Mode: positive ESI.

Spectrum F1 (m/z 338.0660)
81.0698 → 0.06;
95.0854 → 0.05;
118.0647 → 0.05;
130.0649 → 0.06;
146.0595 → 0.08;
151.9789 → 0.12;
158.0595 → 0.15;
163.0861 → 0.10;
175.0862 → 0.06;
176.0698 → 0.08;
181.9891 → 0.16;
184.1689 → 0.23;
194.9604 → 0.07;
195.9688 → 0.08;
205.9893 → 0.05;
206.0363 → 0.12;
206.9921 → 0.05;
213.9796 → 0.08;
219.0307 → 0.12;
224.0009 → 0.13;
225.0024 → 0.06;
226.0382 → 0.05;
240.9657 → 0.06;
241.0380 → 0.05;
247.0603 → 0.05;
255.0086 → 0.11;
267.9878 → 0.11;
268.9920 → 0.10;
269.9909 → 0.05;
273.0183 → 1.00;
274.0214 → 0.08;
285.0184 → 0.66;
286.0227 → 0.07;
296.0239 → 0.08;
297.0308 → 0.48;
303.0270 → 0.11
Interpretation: Reads as metal adduct ion. (p = 0.53). RT 1.4 min.

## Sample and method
Sample origin: Alternaria
Instrument: Q Exactive
Extract: ethyl acetate
Method: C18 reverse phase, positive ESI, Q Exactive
Time: 3 weeks
Material: fungal culture extract
Title: Chemical and Genetic Fungal Diversity
